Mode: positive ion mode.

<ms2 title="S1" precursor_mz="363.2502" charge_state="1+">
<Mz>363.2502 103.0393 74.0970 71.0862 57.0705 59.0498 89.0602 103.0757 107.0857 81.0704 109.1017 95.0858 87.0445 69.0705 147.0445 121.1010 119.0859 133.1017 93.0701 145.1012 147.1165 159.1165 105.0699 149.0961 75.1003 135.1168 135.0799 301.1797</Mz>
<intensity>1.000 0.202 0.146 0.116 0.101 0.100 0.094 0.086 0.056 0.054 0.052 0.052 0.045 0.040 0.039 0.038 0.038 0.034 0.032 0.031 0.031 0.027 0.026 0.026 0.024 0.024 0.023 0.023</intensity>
<ion>"C20H36NaO4+ (precursor)" "C4H7O3+" "" "C5H11+" "C4H9+" "C3H7O+" "" "C5H11O2+" "C8H11+" "C6H9+" "C8H13+" "C7H11+" "C4H7O2+" "C5H9+" "" "" "C9H11+" "" "C7H9+" "" "" "" "C8H9+" "" "" "" "C9H11O+" ""</ion>
</ms2>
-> Ion C20H36NaO4+, likely [M+Na]+ of C20H36O4; structure open. A better scan would help confirm this. Estimated probability 0.85. Elutes at 7.7 min.

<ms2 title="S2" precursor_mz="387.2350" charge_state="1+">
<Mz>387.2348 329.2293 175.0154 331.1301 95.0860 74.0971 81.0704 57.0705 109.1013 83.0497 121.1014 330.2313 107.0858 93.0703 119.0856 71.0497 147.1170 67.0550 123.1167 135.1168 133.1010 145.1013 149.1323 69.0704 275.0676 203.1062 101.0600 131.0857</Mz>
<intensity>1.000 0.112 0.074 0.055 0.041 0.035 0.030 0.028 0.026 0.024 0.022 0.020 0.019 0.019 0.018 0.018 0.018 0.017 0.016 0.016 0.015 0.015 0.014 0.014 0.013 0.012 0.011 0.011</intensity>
<ion>"C18H36NaO7+ (precursor)" "C16H34NaO5+ (C2H2O2 lost)" "" "" "C7H11+" "" "C6H9+" "C4H9+" "C8H13+" "C5H7O+" "" "" "C8H11+" "C7H9+" "C9H11+" "C4H7O+" "" "C5H7+" "" "" "" "" "C11H17+" "C5H9+" "" "C13H15O2+ (C5H21NaO5 lost)" "C5H9O2+" ""</ion>
</ms2>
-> Best ion formula, uncertain: C18H36NaO7+. A better scan would help confirm this. Estimated probability 0.87. Elutes at 7.7 min.

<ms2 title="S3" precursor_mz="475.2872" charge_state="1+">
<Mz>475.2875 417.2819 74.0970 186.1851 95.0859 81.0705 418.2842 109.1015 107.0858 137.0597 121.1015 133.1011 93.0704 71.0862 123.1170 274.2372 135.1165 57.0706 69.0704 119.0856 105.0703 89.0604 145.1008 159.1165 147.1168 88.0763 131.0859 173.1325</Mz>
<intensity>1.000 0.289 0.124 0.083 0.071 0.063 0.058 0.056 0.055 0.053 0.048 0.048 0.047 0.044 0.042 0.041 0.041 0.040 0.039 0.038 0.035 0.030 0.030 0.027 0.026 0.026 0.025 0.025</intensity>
<ion>"C22H44NaO9+ (precursor)" "C20H42NaO7+ (C2H2O2 lost)" "" "" "C7H11+" "C6H9+" "" "C8H13+" "C8H11+" "C8H9O2+" "" "" "C7H9+" "C5H11+" "" "" "" "C4H9+" "C5H9+" "C9H11+" "C8H9+" "C4H9O2+" "" "" "" "" "" ""</ion>
</ms2>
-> Ion C22H44NaO9+, likely [M+Na]+ of C22H44O9; structure open. This ion alone may not settle the call. Estimated probability 0.79. Elutes at 7.7 min.

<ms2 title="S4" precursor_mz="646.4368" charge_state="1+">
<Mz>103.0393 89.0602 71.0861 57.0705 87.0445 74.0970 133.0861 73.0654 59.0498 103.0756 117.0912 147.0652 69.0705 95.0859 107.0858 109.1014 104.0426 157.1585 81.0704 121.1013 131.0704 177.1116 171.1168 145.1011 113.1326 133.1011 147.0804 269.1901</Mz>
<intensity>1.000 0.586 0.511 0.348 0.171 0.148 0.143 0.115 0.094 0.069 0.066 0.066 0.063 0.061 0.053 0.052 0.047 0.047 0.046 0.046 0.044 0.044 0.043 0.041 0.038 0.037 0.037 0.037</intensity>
<ion>"C4H7O3+" "C4H9O2+" "C5H11+" "C4H9+" "C4H7O2+" "" "" "C4H9O+" "C3H7O+" "C5H11O2+" "C6H13O2+" "C6H11O4+" "C5H9+" "C7H11+" "C8H11+" "C8H13+" "" "C10H21O+" "C6H9+" "" "C6H11O3+" "C8H17O4+" "" "" "" "" "" ""</ion>
</ms2>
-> [M+NH4]+ of C30H60O13; best candidate, uncertain: CCCCCCCCOCCOCCOCCOCCOCCOCCOCCOCCOCCOCCOCC(=O)O. Class: Carboxylic acids and derivatives. Estimated probability 0.62. Elutes at 7.7 min.
Structure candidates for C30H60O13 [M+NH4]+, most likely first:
  62% CCCCCCCCOCCOCCOCCOCCOCCOCCOCCOCCOCCOCCOCC(=O)O
  38% not listed

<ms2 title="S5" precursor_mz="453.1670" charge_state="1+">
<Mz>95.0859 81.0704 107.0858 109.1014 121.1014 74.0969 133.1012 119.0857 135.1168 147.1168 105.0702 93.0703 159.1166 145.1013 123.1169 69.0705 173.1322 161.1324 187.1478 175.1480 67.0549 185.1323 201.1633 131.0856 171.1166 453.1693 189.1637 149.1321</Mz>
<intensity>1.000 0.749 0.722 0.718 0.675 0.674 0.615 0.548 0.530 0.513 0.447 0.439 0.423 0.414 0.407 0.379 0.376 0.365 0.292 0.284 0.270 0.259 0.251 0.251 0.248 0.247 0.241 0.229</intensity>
<ion>"C7H11+" "C6H9+" "C8H11+" "C8H13+" "" "" "" "C9H11+" "" "" "C8H9+" "C7H9+" "" "" "" "C5H9+" "" "C12H17+" "C14H19+" "C13H19+" "C5H7+" "C14H17+" "C15H21+" "" "" "C24H30KO6+ (precursor)" "C14H21+" "C11H17+"</ion>
</ms2>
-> Best ion formula, uncertain: C24H30KO6+. This ion alone may not settle the call. Estimated probability 0.75. Elutes at 7.9 min.

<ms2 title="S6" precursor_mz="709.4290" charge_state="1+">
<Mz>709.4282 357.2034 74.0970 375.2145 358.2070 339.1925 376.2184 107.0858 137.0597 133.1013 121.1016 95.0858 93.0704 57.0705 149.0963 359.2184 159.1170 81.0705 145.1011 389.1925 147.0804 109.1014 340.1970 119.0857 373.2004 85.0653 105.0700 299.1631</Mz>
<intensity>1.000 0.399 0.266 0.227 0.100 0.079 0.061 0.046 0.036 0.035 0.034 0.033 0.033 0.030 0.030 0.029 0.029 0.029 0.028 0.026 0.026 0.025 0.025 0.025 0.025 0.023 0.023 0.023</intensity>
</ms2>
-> By mass alone: 147.0804 C10H11O+, 119.0857 C9H11+, 109.1014 C8H13+, 107.0858 C8H11+, 105.0700 C8H9+, 95.0858 C7H11+, 93.0704 C7H9+, 85.0653 C5H9O+. Elutes at 7.7 min.

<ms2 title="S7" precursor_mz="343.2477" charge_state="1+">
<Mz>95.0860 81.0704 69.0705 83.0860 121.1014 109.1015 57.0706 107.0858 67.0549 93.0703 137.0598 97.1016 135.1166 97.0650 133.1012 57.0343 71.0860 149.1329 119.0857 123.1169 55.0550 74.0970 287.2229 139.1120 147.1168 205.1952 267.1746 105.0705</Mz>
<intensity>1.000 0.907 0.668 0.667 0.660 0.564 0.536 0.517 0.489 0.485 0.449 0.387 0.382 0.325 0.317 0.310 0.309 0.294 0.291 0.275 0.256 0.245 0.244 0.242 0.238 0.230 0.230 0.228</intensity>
<ion>"C7H11+" "C6H9+" "C5H9+" "C6H11+" "" "C8H13+" "C4H9+" "C8H11+" "C5H7+" "C7H9+" "C8H9O2+" "C7H13+" "" "C6H9O+" "" "C3H5O+" "C5H11+" "C11H17+ (C8H18O5 lost)" "C9H11+" "" "C4H7+" "" "C16H31O4+ (C3H4O lost)" "C9H15O+" "" "C15H25+ (C4H10O5 lost)" "" "C8H9+"</ion>
</ms2>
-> Ion C19H35O5+, likely [M+H]+ of C19H34O5; structure open. Estimated probability 0.78. Elutes at 7.7 min.

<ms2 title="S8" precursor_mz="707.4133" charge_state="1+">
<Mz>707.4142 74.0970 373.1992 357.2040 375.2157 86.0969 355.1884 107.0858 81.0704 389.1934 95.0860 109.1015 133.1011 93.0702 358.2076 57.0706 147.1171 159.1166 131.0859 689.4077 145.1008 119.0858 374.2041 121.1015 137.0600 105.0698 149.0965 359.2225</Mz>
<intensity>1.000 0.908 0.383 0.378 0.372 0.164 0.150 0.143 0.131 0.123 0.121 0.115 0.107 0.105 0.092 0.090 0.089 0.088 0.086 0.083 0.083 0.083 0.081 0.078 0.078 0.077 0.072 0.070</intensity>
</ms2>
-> By mass alone: 137.0600 C8H9O2+, 119.0858 C9H11+, 109.1015 C8H13+, 107.0858 C8H11+, 105.0698 C8H9+, 95.0860 C7H11+, 93.0702 C7H9+, 86.0969 C5H12N+, 81.0704 C6H9+. Commonly read as 86.0969 (leucine or isoleucine immonium), though other structures fit. Elutes at 7.8 min.

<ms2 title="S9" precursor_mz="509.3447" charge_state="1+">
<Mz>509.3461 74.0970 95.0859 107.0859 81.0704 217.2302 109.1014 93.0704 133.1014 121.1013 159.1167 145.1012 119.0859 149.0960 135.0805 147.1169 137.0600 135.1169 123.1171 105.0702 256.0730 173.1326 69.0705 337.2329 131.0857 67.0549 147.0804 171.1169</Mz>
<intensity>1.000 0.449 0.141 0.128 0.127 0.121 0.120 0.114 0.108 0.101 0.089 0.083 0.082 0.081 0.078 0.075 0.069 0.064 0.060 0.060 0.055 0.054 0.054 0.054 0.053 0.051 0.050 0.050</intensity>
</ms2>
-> By mass alone: 137.0600 C8H9O2+, 135.0805 C9H11O+, 119.0859 C9H11+, 109.1014 C8H13+, 107.0859 C8H11+, 105.0702 C8H9+, 95.0859 C7H11+, 93.0704 C7H9+, 81.0704 C6H9+, 74.0970 C4H12N+. Elutes at 7.8 min.

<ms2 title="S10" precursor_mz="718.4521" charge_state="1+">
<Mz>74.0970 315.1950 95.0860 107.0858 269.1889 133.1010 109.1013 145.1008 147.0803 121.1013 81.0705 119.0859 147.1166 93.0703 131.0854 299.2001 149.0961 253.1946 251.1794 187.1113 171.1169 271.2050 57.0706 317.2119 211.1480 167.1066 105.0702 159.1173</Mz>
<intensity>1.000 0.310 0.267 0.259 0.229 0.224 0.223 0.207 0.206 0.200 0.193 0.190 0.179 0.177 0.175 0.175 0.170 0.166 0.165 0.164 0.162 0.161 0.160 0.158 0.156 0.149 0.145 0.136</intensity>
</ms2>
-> By mass alone: 147.0803 C10H11O+, 119.0859 C9H11+, 109.1013 C8H13+, 107.0858 C8H11+, 105.0702 C8H9+, 95.0860 C7H11+, 93.0703 C7H9+, 74.0970 C4H12N+. Elutes at 7.8 min.

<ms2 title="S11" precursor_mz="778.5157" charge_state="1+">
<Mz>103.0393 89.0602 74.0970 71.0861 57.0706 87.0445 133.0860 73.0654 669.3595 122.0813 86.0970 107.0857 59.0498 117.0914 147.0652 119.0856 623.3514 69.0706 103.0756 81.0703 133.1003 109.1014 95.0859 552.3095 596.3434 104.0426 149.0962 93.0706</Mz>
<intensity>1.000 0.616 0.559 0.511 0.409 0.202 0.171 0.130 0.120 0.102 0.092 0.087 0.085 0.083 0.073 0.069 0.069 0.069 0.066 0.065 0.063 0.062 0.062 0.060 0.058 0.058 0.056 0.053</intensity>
<ion>"C4H7O3+" "C4H9O2+" "" "C5H11+" "C4H9+" "C4H7O2+" "" "C4H9O+" "" "" "" "C8H11+" "C3H7O+" "C6H13O2+" "C6H11O4+" "C9H11+" "" "C5H9+" "C5H11O2+" "C6H9+" "" "C8H13+" "C7H11+" "" "" "" "" "C7H9+"</ion>
</ms2>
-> Best ion formula, uncertain: C36H76NO16+. Estimated probability 0.51. Elutes at 7.7 min.

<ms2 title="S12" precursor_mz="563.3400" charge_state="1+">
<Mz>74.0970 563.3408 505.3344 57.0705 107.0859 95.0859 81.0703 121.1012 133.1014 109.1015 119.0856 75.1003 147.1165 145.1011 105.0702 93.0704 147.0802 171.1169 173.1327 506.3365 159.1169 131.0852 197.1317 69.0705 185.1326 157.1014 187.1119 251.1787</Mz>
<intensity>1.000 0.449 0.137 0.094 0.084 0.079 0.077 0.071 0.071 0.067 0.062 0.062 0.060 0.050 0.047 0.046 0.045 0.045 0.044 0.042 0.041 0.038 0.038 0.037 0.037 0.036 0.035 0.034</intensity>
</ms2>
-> Composition C26H52NaO11+; not identified further. A better scan would help confirm this. Much of the strong signal is not assigned to this ion. Elutes at 7.7 min.

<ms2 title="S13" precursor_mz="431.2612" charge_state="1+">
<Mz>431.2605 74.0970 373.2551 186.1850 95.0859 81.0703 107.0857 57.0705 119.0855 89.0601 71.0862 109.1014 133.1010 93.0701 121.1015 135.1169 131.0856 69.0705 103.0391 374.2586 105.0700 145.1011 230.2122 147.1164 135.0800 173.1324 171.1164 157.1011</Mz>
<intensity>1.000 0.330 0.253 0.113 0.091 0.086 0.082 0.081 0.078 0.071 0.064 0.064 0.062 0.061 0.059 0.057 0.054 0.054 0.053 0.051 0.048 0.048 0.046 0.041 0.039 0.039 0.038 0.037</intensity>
<ion>"C20H40NaO8+ (precursor)" "" "" "" "C7H11+" "C6H9+" "C8H11+" "C4H9+" "C9H11+" "C4H9O2+" "C5H11+" "C8H13+" "" "C7H9+" "" "" "" "C5H9+" "C4H7O3+" "" "C8H9+" "" "" "" "C9H11O+" "" "" ""</ion>
</ms2>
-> Ion C20H40NaO8+, likely [M+Na]+ of C20H40O8; structure open. This ion alone may not settle the call. Estimated probability 0.86. Elutes at 7.7 min.

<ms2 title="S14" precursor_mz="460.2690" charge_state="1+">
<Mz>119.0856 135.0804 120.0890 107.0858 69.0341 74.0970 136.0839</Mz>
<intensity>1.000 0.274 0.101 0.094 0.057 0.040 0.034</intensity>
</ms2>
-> Tentative formulas, best first: C26H38NO6+ (77% of fragment height). Assuming C26H38NO6+: main product ions: 135.0804 C9H11O+, 119.0856 C9H11+, 107.0858 C8H11+, 74.0970 C4H12N+, 69.0341 C4H5O+. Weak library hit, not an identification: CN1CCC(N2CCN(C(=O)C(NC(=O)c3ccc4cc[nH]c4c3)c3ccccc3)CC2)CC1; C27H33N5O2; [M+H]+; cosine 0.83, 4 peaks. Elutes at 7.9 min.

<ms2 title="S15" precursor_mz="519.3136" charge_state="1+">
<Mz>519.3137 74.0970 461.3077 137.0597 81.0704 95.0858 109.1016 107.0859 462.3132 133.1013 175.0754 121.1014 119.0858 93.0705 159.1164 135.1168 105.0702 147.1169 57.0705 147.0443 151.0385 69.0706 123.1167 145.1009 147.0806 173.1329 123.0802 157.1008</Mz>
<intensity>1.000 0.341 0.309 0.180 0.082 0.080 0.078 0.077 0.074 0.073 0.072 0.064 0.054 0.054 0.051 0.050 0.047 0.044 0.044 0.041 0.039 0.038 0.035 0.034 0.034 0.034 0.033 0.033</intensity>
<ion>"C24H48NaO10+ (precursor)" "" "C22H46NaO8+ (C2H2O2 lost)" "C8H9O2+" "C6H9+" "C7H11+" "C8H13+" "C8H11+" "" "" "C11H11O2+" "" "C9H11+" "C7H9+" "" "" "C8H9+" "" "C4H9+" "C9H7O2+" "C8H7O3+" "C5H9+" "" "" "C10H11O+" "" "C8H11O+" ""</ion>
</ms2>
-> Composition C24H48NaO10+; not identified further. This ion alone may not settle the call. Estimated probability 0.95. Elutes at 7.7 min.

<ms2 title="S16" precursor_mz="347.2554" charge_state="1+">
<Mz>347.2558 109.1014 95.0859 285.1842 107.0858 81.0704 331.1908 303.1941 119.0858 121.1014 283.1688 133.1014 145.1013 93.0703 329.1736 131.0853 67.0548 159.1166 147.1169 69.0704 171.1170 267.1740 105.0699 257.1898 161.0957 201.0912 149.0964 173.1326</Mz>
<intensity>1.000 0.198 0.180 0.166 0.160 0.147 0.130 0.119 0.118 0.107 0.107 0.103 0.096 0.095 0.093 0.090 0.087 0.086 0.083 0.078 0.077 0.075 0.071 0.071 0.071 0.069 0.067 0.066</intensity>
<ion>"C20H36NaO3+ (precursor)" "C8H13+" "C7H11+" "" "C8H11+" "C6H9+" "" "C17H28NaO3+ (C3H8 lost)" "C9H11+" "" "" "" "" "C7H9+" "" "" "C5H7+" "" "" "C5H9+" "" "" "C8H9+" "" "C11H13O+ (C9H23NaO2 lost)" "" "" ""</ion>
</ms2>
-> Best ion formula, uncertain: C20H36NaO3+. A better scan would help confirm this. Estimated probability 0.76. Elutes at 7.7 min.

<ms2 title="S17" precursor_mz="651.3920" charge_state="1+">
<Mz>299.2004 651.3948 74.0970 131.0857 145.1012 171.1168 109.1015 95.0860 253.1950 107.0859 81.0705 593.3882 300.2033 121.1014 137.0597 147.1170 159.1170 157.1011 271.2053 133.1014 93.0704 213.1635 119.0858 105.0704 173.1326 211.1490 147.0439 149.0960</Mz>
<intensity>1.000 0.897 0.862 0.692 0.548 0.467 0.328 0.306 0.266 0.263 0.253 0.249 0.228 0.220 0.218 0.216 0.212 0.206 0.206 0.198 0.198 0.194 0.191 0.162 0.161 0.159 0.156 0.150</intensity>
<ion>"C20H27O2+" "C30H60NaO13+ (precursor)" "" "" "" "" "C8H13+" "C7H11+" "C19H25+" "C8H11+" "C6H9+" "C28H58NaO11+ (C2H2O2 lost)" "" "" "C8H9O2+" "" "" "" "C19H27O+" "" "C7H9+" "C16H21+" "C9H11+" "C8H9+" "" "C16H19+" "C9H7O2+" ""</ion>
</ms2>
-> Best ion formula, uncertain: C30H60NaO13+. This ion alone may not settle the call. Estimated probability 0.75. Elutes at 7.7 min.

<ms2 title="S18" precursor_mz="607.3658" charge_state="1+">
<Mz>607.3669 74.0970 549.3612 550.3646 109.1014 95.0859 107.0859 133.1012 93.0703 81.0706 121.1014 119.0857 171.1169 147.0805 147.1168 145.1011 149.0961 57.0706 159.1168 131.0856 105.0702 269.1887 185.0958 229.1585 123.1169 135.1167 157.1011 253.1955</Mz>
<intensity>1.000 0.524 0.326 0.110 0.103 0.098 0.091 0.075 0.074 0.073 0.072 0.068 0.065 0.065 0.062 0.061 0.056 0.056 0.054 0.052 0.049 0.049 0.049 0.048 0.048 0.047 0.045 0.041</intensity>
<ion>"C28H56NaO12+ (precursor)" "" "C26H54NaO10+ (C2H2O2 lost)" "" "C8H13+" "C7H11+" "C8H11+" "" "C7H9+" "C6H9+" "" "C9H11+" "" "C10H11O+" "" "" "" "C4H9+" "" "" "C8H9+" "" "C13H13O+" "C16H21O+" "" "" "" "C19H25+"</ion>
</ms2>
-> Best ion formula, uncertain: C28H56NaO12+. This ion alone may not settle the call. Estimated probability 0.82. Elutes at 7.7 min.

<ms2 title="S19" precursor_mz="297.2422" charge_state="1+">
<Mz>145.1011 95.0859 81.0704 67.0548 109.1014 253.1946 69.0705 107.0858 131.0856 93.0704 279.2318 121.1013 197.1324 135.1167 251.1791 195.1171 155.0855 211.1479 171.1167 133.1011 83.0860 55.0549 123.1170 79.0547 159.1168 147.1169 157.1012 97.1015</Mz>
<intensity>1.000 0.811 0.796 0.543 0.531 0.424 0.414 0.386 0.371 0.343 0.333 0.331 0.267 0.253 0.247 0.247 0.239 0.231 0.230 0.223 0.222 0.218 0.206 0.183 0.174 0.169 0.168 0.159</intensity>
<ion>"" "C7H11+" "C6H9+" "C5H7+" "C8H13+ (C10H20O3 lost)" "" "C5H9+" "C8H11+ (C10H22O3 lost)" "" "C7H9+" "C18H31O2+ (H2O lost)" "" "" "" "" "" "" "" "" "" "C6H11+" "C4H7+" "" "C6H7+" "" "" "" "C7H13+"</ion>
</ms2>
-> A weak lead: FA 18:1;O2, C18H34O4, [M+H-H2O]+. Estimated probability 0.53. Elutes at 7.7 min.

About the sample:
Source given for the study: environmental samples
Instrument: Q Exactive HF
Preparation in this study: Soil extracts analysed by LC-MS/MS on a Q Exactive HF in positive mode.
Setting: forest
Method: positive mode LC-MS/MS, Q Exactive HF
Material: forest soil
Dataset: Tuebingen Forest Soil Meta-Metabolome
